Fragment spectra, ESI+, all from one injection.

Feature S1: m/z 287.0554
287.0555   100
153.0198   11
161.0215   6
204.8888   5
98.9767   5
Ion formula probably C15H11O6+. RT = 283 s

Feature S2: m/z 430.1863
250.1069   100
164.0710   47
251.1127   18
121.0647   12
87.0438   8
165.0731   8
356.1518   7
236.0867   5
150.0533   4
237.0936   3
Ion formula probably C23H28NO7+. RT = 285 s.
Assigned peaks: 250.1069 = C13H16NO4+; 164.0710 = C9H10NO2+; 121.0647 = C8H9O+; 87.0438 = C4H7O2+

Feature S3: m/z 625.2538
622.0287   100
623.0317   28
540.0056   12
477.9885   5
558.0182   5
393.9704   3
Ion formula probably C36H37N2O8+. Some main peaks are unassigned, so the spectrum may be mixed. RT = 295 s

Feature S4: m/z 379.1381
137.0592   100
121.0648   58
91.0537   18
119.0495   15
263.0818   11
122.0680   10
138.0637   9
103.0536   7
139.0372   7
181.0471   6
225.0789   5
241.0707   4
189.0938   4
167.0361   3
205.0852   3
Ion C19H23O8+, likely [M+H]+ of C19H22O8; structure open. RT = 313 s.
Ranked candidates for C19H22O8 [M+H]+: Oleuropein aglycone, CC=C1C(O)OC=C(C(=O)OC)C1CC(=O)OCCc1ccc(O)c(O)c1, p=0.45; 2-(3,4-Dihydroxyphenylethyl)-6-epi-elenaiate, COC(=O)C1=COC(C)C(C=O)C1CC(=O)OCCc1ccc(O)c(O)c1, p=0.10; oleuropein (aldehyde form), CC(=O)OC1=COC(C)C(C=O)C1CC(=O)OCCc1ccc(O)c(O)c1, p=0.04; COC(=O)CC1C(C(=O)OCCc2ccc(O)c(O)c2)=COC(C)C1C=O, p=0.03; other, p=0.38
Assigned peaks: 241.0707 = C11H13O6+; 137.0592 = C8H9O2+; 121.0648 = C8H9O+; 119.0495 = C8H7O+; 103.0536 = C8H7+; 91.0537 = C7H7+

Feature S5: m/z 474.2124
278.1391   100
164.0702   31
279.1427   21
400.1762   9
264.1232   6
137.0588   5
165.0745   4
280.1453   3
Ion formula probably C25H32NO8+. RT = 313 s.
Assigned peaks: 278.1391 = C15H20NO4+; 264.1232 = C14H18NO4+; 164.0702 = C9H10NO2+; 137.0588 = C8H9O2+

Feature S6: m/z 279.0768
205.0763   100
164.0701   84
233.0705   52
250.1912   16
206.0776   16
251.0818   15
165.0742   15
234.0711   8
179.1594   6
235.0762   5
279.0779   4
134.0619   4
Ion C16H11N2O3+, likely [M+H]+ of C16H10N2O3; structure open. A better scan would help confirm this. RT = 316 s.
Ranked candidates for C16H10N2O3 [M+H]+: 1-(furan-3-yl)-9H-pyrido[3,4-b]indole-3-carboxylic acid, O=C(O)c1cc2c([nH]c3ccccc32)c(-c2ccoc2)n1, p=0.15; Dehydroxymethylflazine, O=C(O)c1cc2c([nH]c3ccccc32)c(-c2ccco2)n1, p=0.13; other, p=0.72
Assigned peaks: 279.0779 = precursor; 251.0818 = C15H11N2O2+ (loss of CO); 233.0705 = C15H9N2O+ (loss of CH2O2); 205.0763 = C14H9N2+ (loss of C2H2O3)

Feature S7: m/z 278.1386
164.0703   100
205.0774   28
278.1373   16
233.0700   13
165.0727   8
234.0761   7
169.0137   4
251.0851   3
Ion C15H20NO4+, likely [M+H]+ of C15H19NO4; structure open. RT = 317 s.
Assigned peaks: 278.1373 = precursor; 234.0761 = C12H12NO4+ (loss of C3H8); 164.0703 = C9H10NO2+

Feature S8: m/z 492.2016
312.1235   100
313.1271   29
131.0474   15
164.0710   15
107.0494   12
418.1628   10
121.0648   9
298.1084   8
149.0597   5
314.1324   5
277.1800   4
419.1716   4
Ion formula probably C28H30NO7+. RT = 331 s.
Assigned peaks: 418.1628 = C25H24NO5+ (loss of C3H6O2); 312.1235 = C18H18NO4+; 164.0710 = C9H10NO2+; 149.0597 = C9H9O2+; 121.0648 = C8H9O+; 107.0494 = C7H7O+

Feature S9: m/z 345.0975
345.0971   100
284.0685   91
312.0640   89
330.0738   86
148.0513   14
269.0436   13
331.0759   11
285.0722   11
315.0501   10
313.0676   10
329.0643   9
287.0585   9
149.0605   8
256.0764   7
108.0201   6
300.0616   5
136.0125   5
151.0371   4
Ion C18H17O7+, likely [M+H]+ of C18H16O7; structure open. RT = 338 s

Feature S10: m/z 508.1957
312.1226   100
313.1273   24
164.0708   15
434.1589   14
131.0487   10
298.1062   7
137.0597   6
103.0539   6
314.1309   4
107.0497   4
Small ions: 137.0597 C8H9O2+, 103.0539 C8H7+. RT = 351 s

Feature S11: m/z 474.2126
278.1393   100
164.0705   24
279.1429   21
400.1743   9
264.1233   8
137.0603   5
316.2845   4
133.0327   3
Ion formula probably C25H32NO8+. RT = 354 s

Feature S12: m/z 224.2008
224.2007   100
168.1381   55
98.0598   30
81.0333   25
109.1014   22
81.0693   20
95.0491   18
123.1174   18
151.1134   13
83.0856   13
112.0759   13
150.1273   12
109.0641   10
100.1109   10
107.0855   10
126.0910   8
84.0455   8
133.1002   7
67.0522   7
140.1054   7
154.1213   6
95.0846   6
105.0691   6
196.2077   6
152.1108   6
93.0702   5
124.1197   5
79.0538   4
Likely the lipid FA 10:2 amide of isobutylamine (C14H25NO, [M+H]+). RT = 414 s.
Assigned peaks: 224.2007 = precursor; 168.1381 = C10H18NO+ (loss of C4H8); 150.1273 = C10H16N+ (loss of C4H10O); 126.0910 = C7H12NO+ (loss of C7H14); 123.1174 = C9H15+; 112.0759 = C6H10NO+; 109.1014 = C8H13+; 109.0641 = C7H9O+; 107.0855 = C8H11+; 105.0691 = C8H9+; 100.1109 = C6H14N+; 98.0598 = C5H8NO+; 95.0846 = C7H11+; 95.0491 = C6H7O+; 93.0702 = C7H9+; 83.0856 = C6H11+; 81.0693 = C6H9+; 81.0333 = C5H5O+; 79.0538 = C6H7+

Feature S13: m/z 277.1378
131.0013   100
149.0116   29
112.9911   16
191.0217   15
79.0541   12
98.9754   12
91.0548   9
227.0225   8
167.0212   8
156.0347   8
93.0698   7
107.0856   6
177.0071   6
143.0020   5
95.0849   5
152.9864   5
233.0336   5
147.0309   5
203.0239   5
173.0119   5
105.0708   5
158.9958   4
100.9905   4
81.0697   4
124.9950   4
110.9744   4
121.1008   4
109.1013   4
Likely calcium adduct ion: CaC11H27NO2S+. RT = 416 s

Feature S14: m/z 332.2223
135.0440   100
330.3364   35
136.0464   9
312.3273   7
Ion formula probably C20H30NO3+. Class: Benzodioxoles. RT = 428 s.
Assigned peaks: 135.0440 = C8H7O2+

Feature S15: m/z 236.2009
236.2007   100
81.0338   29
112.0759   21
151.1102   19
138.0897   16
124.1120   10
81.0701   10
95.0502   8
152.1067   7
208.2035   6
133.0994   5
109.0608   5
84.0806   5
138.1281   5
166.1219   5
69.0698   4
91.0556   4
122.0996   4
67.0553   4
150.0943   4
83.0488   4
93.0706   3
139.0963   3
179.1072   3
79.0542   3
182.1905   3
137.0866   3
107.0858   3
Likely the lipid FA 10:2 amide of piperidine (C15H25NO, [M+H]+). RT = 429 s.
Assigned peaks: 236.2007 = precursor; 182.1905 = C12H24N+ (loss of C3H2O); 166.1219 = C10H16NO+ (loss of C5H10); 152.1067 = C9H14NO+ (loss of C6H12); 138.1281 = C9H16N+ (loss of C6H10O); 124.1120 = C8H14N+; 112.0759 = C6H10NO+; 107.0858 = C8H11+; 93.0706 = C7H9+; 84.0806 = C5H10N+; 83.0488 = C5H7O+; 81.0701 = C6H9+; 81.0338 = C5H5O+; 79.0542 = C6H7+; 69.0698 = C5H9+

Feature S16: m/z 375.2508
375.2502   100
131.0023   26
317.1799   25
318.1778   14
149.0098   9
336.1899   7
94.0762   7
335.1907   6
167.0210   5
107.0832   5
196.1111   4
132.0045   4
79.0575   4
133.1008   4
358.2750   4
Composition C21H36NaO4+; not identified further. Another ion of the same compound would help confirm this. RT = 467 s

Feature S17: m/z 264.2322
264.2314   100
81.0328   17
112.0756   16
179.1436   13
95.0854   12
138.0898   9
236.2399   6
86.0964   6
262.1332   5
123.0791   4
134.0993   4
A weak lead: FA 12:2 amide of piperidine, C17H29NO, [M+H]+. RT = 478 s.
Assigned peaks: 264.2314 = precursor; 179.1436 = C12H19O+ (loss of C5H11N); 112.0756 = C6H10NO+; 95.0854 = C7H11+; 86.0964 = C5H12N+; 81.0328 = C5H5O+

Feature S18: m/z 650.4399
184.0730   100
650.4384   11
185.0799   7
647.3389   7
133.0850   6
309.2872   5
Likely the lipid PC 25:1;O (C33H64NO9P, [M+H]+). RT = 484 s.
Assigned peaks: 650.4384 = precursor; 185.0799 = C9H13O4+; 184.0730 = C5H15NO4P+

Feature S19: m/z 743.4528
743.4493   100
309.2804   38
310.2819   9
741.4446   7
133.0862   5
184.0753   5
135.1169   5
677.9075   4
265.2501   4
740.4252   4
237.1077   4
Small ions: 135.1169 C10H15+, 133.0862 C6H13O3+. RT = 496 s

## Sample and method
Source given for the study: food metagenome
Mass spectrometer: maXis
Preparation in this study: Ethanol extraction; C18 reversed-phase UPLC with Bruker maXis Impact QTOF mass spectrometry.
Run details: extract: ethanol; material: food; method: C18 RP-UPLC, Bruker maXis Impact QTOF
Title: ONR - Human Diet - QTOF
